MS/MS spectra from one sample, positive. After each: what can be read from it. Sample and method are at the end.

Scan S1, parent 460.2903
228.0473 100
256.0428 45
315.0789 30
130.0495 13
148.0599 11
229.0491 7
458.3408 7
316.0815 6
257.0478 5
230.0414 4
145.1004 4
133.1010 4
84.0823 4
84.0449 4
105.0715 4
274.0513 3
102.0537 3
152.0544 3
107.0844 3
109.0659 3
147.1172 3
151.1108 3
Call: Ion formula probably C23H42NO8+. A better scan would help confirm this. Retention 4.6 min.
Fragment ions: 130.0495: C5H8NO3+ | 145.1004: C11H13+ | 148.0599: C5H10NO4+ | 228.0473: C9H10NO6+

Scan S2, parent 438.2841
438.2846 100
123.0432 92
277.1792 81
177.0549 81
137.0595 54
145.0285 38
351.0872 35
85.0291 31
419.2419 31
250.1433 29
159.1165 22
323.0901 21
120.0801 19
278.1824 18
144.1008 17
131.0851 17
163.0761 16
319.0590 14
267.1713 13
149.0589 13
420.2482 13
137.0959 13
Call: Low-mass fragments fit 159.1165 C12H15+, 131.0851 C10H11+, 85.0291 C4H5O2+. Ranked ion formulas (unconfirmed): C24H40NO6+ 0.30. Retention 4.6 min.

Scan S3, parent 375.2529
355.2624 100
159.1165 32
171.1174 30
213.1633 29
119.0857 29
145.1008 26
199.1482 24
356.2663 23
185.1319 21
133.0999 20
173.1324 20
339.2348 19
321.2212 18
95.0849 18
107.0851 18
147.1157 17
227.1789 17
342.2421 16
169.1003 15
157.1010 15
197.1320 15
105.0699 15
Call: Composition C23H35O4+; not identified further. Class: Steroids and steroid derivatives. Retention 4.7 min.
Fragment ions: 95.0849: C7H11+ | 105.0699: C8H9+ | 107.0851: C8H11+ | 119.0857: C9H11+ | 133.0999: C10H13+ | 145.1008: C11H13+ | 147.1157: C11H15+ | 157.1010: C12H13+ | 159.1165: C12H15+ | 169.1003: C13H13+ | 171.1174: C13H15+ | 173.1324: C13H17+ | 185.1319: C14H17+ | 197.1320: C15H17+ | 199.1482: C15H19+ | 213.1633: C16H21+ | 227.1789: C17H23+ | 321.2212: C23H29O+
Ranked candidates: CC(CC(=O)O)C1C(O)CC2C3C(O)CC4CC(O)CCC4(C)C3CC(O)C21C as [M+H-2H2O]+ (in silico), p=8% | CC(CC(=O)O)C1CCC2C3C(O)CC4CC(=O)CCC4(C)C3CC(O)C12C as [M+H-H2O]+, p=7% | CC(CC(=O)O)C1CCC2C3C(O)CC4CC(O)CC(O)C4(C)C3CC(O)C12C as [M+H-2H2O]+ (in silico), p=6% | not listed, p=79%

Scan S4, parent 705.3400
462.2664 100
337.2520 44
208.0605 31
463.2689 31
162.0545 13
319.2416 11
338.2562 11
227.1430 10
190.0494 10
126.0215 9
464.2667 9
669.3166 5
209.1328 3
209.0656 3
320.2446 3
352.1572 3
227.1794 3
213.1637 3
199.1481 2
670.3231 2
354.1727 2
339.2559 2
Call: Ranked ion formulas (unconfirmed): C32H53N2O15+ 0.10. Retention 5.1 min.

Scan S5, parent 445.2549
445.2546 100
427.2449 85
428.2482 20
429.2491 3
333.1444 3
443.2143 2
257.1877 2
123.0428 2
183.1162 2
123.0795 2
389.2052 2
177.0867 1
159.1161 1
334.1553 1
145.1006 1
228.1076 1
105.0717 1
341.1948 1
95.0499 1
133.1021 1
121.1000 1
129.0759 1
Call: Ion C24H38NaO6+, likely [M+Na]+ of C24H38O6; structure open. Retention 5.2 min.
Fragment ions: 427.2449: C24H36NaO5+ | 445.2546: C24H38NaO6+ (precursor)

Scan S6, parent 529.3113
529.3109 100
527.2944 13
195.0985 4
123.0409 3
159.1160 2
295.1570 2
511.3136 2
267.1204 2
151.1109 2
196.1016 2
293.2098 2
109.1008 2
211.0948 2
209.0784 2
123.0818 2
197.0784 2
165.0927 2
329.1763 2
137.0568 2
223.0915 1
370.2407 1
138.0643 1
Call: Low-mass fragments fit 109.1008 C8H13+. Retention 5.6 min.

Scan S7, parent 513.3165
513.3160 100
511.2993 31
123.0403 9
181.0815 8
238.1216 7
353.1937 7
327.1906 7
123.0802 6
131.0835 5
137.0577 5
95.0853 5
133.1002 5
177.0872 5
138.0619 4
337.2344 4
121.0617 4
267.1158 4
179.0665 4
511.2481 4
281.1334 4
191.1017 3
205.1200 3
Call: Low-mass fragments fit 95.0853 C7H11+. Ranked ion formulas (unconfirmed): C26H45N2O8+ 0.11. Retention 5.7 min.

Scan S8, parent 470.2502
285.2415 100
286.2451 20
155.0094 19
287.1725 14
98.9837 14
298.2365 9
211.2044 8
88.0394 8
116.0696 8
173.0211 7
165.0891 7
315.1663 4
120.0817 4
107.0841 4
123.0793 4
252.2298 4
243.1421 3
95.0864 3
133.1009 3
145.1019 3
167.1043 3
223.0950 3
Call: Tentatively the lipid LPS 14:0 (C20H40NO9P, [M+H]+). Retention 5.9 min.
Fragment ions: 88.0394: C3H6NO2+ | 98.9837: H4O4P+ | 116.0696: C5H10NO2+ | 155.0094: C3H8O5P+ | 165.0891: C10H13O2+ | 211.2044: C14H27O+ | 285.2415: C17H33O3+ | 298.2365: C17H32NO3+

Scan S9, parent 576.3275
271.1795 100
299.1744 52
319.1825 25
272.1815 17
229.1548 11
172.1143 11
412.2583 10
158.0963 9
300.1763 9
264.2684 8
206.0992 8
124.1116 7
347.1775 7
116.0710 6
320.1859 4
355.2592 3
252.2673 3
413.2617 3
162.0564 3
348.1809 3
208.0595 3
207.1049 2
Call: Low-mass fragments fit 158.0963 C11H12N+, 124.1116 C8H14N+, 116.0710 C5H10NO2+. Retention 5.9 min.

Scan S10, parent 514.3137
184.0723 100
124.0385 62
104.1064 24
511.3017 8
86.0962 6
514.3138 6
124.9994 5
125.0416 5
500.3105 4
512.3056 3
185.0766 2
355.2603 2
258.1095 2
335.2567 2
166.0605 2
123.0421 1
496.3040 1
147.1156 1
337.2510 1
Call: Low-mass fragments fit 104.1064 C5H14NO+, 86.0962 C5H12N+. Possible markers: 104.1064 (choline). Ranked ion formulas (unconfirmed): C28H45NNaO6+ 0.14. Retention 6.1 min.

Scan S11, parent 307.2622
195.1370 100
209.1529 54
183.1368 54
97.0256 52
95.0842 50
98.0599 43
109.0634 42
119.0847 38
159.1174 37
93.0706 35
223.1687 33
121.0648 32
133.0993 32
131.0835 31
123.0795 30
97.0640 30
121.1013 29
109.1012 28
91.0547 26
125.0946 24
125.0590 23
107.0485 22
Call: Probably FA 20:3, C20H34O2, as [M+H]+. Retention 6.1 min.
Fragment ions: 91.0547: C7H7+ | 93.0706: C7H9+ | 95.0842: C7H11+ | 97.0640: C6H9O+ | 107.0485: C7H7O+ | 109.0634: C7H9O+ | 109.1012: C8H13+ | 119.0847: C9H11+ | 121.0648: C8H9O+ | 121.1013: C9H13+ | 123.0795: C8H11O+ | 125.0590: C7H9O2+ | 125.0946: C8H13O+ | 131.0835: C10H11+ | 133.0993: C10H13+ | 159.1174: C12H15+ | 183.1368: C11H19O2+ | 195.1370: C12H19O2+ | 209.1529: C13H21O2+ | 223.1687: C14H23O2+

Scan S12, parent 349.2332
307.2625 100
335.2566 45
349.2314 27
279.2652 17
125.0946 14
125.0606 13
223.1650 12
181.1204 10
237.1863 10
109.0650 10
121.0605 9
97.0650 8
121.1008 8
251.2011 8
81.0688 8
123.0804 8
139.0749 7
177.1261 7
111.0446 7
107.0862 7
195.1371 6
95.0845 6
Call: Ion formula probably C21H33O4+. A better scan would help confirm this. Much of the strong signal is not assigned to this ion. Retention 6.8 min.

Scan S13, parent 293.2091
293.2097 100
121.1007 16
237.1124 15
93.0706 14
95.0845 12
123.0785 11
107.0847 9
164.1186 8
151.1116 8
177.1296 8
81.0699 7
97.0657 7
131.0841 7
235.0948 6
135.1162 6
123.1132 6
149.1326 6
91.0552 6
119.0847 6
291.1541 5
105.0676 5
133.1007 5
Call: Ion formula probably C18H29O3+. Retention 7.2 min.
Fragment ions: 81.0699: C6H9+ | 91.0552: C7H7+ | 93.0706: C7H9+ | 95.0845: C7H11+ | 97.0657: C6H9O+ | 107.0847: C8H11+ | 119.0847: C9H11+ | 121.1007: C9H13+ | 123.0785: C8H11O+ | 131.0841: C10H11+ | 133.1007: C10H13+ | 135.1162: C10H15+ | 149.1326: C11H17+ | 151.1116: C10H15O+ | 293.2097: C18H29O3+ (precursor)

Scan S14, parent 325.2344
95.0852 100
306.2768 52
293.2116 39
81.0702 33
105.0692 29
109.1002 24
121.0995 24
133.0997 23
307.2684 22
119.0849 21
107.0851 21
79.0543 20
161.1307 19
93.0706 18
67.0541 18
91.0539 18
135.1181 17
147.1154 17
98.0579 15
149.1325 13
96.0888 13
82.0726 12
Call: Ion C19H33O4+, likely [M+H]+ of C19H32O4; structure open. Retention 7.2 min.
Fragment ions: 67.0541: C5H7+ | 79.0543: C6H7+ | 81.0702: C6H9+ | 91.0539: C7H7+ | 93.0706: C7H9+ | 95.0852: C7H11+ | 105.0692: C8H9+ | 107.0851: C8H11+ | 109.1002: C8H13+ | 119.0849: C9H11+ | 121.0995: C9H13+ | 133.0997: C10H13+ | 147.1154: C11H15+ | 149.1325: C11H17+ | 161.1307: C12H17+ | 293.2116: C18H29O3+

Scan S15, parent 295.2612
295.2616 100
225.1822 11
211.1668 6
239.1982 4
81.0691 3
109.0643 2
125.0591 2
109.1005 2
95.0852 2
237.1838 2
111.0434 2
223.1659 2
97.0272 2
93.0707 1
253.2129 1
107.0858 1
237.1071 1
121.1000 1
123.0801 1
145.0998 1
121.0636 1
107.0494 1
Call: Ion formula probably C19H35O2+. Retention 7.3 min.
Fragment ions: 81.0691: C6H9+ | 93.0707: C7H9+ | 95.0852: C7H11+ | 97.0272: C5H5O2+ | 107.0494: C7H7O+ | 107.0858: C8H11+ | 109.0643: C7H9O+ | 109.1005: C8H13+ | 111.0434: C6H7O2+ | 121.0636: C8H9O+ | 121.1000: C9H13+ | 123.0801: C8H11O+ | 125.0591: C7H9O2+ | 145.0998: C11H13+ | 211.1668: C13H23O2+ | 225.1822: C14H25O2+ | 237.1838: C15H25O2+ | 239.1982: C15H27O2+ | 253.2129: C16H29O2+ | 295.2616: C19H35O2+ (precursor)

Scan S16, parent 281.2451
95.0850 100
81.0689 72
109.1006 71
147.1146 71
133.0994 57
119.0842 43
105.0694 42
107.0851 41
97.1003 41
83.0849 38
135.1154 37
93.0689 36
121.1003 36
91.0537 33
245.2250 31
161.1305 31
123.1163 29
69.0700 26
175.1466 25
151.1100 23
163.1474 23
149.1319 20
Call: Ion formula probably C18H33O2+. A better scan would help confirm this. Retention 8.0 min.
Fragment ions: 69.0700: C5H9+ | 81.0689: C6H9+ | 83.0849: C6H11+ | 91.0537: C7H7+ | 93.0689: C7H9+ | 95.0850: C7H11+ | 97.1003: C7H13+ | 105.0694: C8H9+ | 107.0851: C8H11+ | 109.1006: C8H13+ | 119.0842: C9H11+ | 121.1003: C9H13+ | 123.1163: C9H15+ | 133.0994: C10H13+ | 135.1154: C10H15+ | 149.1319: C11H17+ | 151.1100: C10H15O+ | 163.1474: C12H19+ | 245.2250: C18H29+

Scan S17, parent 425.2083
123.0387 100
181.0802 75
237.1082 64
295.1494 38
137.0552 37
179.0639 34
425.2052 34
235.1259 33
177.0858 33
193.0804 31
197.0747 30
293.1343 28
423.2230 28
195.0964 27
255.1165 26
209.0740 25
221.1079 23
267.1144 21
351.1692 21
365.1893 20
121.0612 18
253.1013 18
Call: Losses from the precursor: C2H4O2 to 365.1893. Retention 10.2 min.

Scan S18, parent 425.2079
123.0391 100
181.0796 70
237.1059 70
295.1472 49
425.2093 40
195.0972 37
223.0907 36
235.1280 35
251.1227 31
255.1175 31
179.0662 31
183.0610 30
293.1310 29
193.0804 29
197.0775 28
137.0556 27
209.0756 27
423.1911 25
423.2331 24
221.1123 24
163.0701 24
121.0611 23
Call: Unknown. Retention 11.3 min.

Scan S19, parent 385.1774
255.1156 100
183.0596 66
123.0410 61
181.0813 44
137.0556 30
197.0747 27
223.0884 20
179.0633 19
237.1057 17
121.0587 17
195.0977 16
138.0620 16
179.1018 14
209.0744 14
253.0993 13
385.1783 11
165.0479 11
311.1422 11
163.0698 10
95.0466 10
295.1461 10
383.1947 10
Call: Ranked ion formulas (unconfirmed): C18H29N2O5S+ 0.14. Retention 11.3 min.

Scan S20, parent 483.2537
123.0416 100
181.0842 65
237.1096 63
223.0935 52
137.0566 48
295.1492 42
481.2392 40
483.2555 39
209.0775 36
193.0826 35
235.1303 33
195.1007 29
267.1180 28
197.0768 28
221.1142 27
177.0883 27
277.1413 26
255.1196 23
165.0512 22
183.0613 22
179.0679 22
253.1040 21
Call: Ranked ion formulas (unconfirmed): C23H40NaO9+ 0.11. Retention 12.1 min.

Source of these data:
Organism or sample type: Mus musculus
MS platform: maXis
Preparation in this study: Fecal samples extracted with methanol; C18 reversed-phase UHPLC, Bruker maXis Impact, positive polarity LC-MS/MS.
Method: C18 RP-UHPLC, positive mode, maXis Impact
Extract: methanol
Material: feces
Project: SEED Mouse Fecal
